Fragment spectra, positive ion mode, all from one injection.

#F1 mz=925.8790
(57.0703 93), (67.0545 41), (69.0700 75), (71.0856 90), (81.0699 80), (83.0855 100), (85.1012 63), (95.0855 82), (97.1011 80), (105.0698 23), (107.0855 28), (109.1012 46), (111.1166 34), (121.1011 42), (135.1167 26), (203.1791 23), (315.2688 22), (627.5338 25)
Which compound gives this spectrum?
Small ions: 135.1167 C10H15+, 121.1011 C9H13+, 111.1166 C8H15+, 109.1012 C8H13+, 107.0855 C8H11+, 105.0698 C8H9+, 97.1011 C7H13+, 95.0855 C7H11+, 85.1012 C6H13+, 83.0855 C6H11+, 81.0699 C6H9+, 71.0856 C5H11+, 69.0700 C5H9+, 67.0545 C5H7+, 57.0703 C4H9+. Formula: undetermined. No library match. The spectrum may be mixed. It comes off at 25.7 min. CE 27.5.

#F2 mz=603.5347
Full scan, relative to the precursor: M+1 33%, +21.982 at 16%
(55.0546 23) (C4H7+), (57.0703 19) (C4H9+), (67.0545 44) (C5H7+), (69.0700 67) (C5H9+), (81.0700 92) (C6H9+), (83.0855 80) (C6H11+), (85.1012 22) (C6H13+), (95.0856 90) (C7H11+), (97.1012 57) (C7H13+), (107.0855 26) (C8H11+), (109.1011 73) (C8H13+), (111.1167 30) (C8H15+), (121.1009 45) (C9H13+), (123.1168 25) (C9H15+), (135.1167 41) (C10H15+), (137.1324 21) (C10H17+), (265.2523 34) (C18H33O+), (603.5326 100) (C39H71O4+ precursor)
Annotation?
Best ion formula, uncertain: C39H71O4+. It comes off at 25.7 min. CE 27.5.

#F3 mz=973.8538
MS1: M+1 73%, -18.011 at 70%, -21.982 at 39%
(57.0704 21) (C4H9+), (60.0811 4), (69.0700 16) (C5H9+), (71.0856 22) (C5H11+), (81.0700 18) (C6H9+), (83.0856 21) (C6H11+), (85.1011 12) (C6H13+), (88.1121 100), (89.1154 9), (95.0856 25) (C7H11+), (97.1012 19) (C7H13+), (102.1277 13), (109.1010 9) (C8H13+), (111.1168 8) (C8H15+), (135.1169 9) (C10H15+), (603.5339 18), (675.6276 30), (973.8520 27) (C63H114NaO5+ precursor)
Identity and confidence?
Best ion formula, uncertain: C63H114NaO5+. Another ion of the same compound would help confirm this. It comes off at 25.7 min. CE 27.5.

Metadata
Instrument: Thermo Q Exactive Orbitrap
Study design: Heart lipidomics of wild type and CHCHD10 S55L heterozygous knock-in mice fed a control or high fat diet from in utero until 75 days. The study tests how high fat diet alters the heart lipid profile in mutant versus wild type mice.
Sample metadata: method: positive mode; run type: pooled QC; treatment: High Fat Diet; material: Heart; chromatography: Reversed phase; Imtakt Cadenza CD-C18 (150 x 2.1mm, 3um)
Study: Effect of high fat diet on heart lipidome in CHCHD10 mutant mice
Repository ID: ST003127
